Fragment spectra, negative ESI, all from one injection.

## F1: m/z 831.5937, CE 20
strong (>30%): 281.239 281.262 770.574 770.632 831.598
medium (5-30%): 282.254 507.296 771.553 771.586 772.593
Likely the lipid PC 36:2 (C44H84NO8P, [M+HCOO]-). What was isolated is the M+1 isotope of that ion. Confidence 0.89. tR 4.5 min.

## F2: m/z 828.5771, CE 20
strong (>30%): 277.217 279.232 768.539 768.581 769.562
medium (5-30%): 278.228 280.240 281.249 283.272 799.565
Ion formula C45H83NO10P-; adduct and structure open. tR 4.4 min.

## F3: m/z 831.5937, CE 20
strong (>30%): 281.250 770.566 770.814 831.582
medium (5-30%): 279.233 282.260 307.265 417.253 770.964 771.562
Likely the lipid PC 36:2 (C44H84NO8P, [M+HCOO]-). What was isolated is the M+1 isotope of that ion. Confidence 0.89. tR 4.5 min.

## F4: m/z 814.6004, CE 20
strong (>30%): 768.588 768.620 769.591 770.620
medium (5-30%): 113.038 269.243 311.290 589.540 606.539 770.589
Best ion formula, uncertain: C45H84NO11-. A better scan would help confirm this. tR 4.5 min.

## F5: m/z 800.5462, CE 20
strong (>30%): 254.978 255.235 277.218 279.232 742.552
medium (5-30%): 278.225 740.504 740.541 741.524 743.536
Ion formula C43H79NO10P-; adduct and structure open. Likely class: Glycerophospholipids. A better scan would help confirm this. Confidence 0.97. tR 4.1 min.
Assigned peaks: 277.218 = C18H29O2-; 279.232 = C18H31O2-; 740.504 = C41H73O9P-•

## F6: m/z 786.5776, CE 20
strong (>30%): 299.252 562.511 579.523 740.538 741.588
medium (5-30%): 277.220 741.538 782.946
Best ion formula, uncertain: C43H80NO11-. A better scan would help confirm this. tR 4.1 min.

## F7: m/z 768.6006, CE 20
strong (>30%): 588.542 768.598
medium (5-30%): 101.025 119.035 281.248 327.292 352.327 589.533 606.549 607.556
Ion formula C44H82NO9-; adduct and structure open. Likely class: Sphingolipids. Confidence 0.99. tR 4.6 min.
Assigned peaks: 101.025 = C4H5O3-; 119.035 = C4H7O4-; 281.248 = C18H33O2-; 327.292 = C20H39O3-; 589.533 = C42H69O-; 606.549 = C38H72NO4-; 768.598 = precursor

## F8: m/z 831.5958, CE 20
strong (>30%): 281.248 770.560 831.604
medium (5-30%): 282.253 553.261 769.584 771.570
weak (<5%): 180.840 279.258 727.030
Lipid PC 36:2 (C44H84NO8P, [M+HCOO]-); chains and positions are not fixed. What was isolated is the M+1 isotope of that ion. Confidence 0.93. tR 4.5 min.

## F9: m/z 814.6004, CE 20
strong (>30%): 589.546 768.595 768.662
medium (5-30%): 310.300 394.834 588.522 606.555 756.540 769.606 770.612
Best ion formula, uncertain: C45H84NO11-. Confidence 0.51. tR 4.5 min.
Assigned peaks: 588.522 = C34H70NO6-; 589.546 = C38H71NO3-•; 756.540 = C42H76O11-•; 768.595 = C44H82NO9- (loss of CH2O2); 769.606 = C44H83NO9-•; 770.612 = C44H84NO9- (loss of CO2)

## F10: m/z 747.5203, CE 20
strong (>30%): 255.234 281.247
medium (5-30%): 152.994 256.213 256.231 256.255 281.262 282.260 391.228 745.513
Best ion formula, uncertain: C40H76O10P-. tR 4.1 min.
Assigned peaks: 255.234 = C16H31O2-; 281.247 = C18H33O2-

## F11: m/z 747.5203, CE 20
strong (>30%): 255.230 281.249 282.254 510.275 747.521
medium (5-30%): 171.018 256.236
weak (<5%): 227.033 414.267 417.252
Ion formula C40H76O10P-; adduct and structure open. A better scan would help confirm this. tR 4.1 min.

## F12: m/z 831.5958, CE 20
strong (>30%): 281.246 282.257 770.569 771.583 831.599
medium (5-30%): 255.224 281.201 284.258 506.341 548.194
Lipid PC 36:2 (C44H84NO8P, [M+HCOO]-); chains and positions are not fixed. What was isolated is the M+1 isotope of that ion. Confidence 0.93. tR 4.5 min.

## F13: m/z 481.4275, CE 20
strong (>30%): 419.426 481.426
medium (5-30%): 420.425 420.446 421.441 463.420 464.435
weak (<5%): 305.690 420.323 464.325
Tentative formulas, best first: C30H57O4- (score 0.94, explains 31%). Top candidate: [M-H]- of C30H58O4. tR 4.2 min.

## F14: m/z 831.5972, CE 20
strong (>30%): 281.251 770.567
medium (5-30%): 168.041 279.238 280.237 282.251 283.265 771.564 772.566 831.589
Ion formula C45H85NO10P-; adduct and structure open. What was isolated is the M+1 isotope of that ion. tR 4.6 min.

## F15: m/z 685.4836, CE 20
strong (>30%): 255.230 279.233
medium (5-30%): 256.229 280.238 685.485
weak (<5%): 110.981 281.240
Best ion formula, uncertain: C38H70O8P-. The call may need more than this one scan. Confidence 0.66. tR 4.0 min.
Structure candidates for C38H71O8P [M-H]-, most likely first: CCCCCC=CCC=CCCCCCCCC(=O)OC(COC(=O)CCCCCCCCCCCCCCC)COP(=O)(O)OC: 0.19; not listed: 0.81
Assigned peaks: 279.233 = C18H31O2-; 685.485 = precursor

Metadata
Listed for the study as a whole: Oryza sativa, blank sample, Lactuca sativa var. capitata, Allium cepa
Instrument: Waters Xevo G2 Q-Tof
This injection: tissue: spike inflorescence; organism: Zingiber mioga
Project: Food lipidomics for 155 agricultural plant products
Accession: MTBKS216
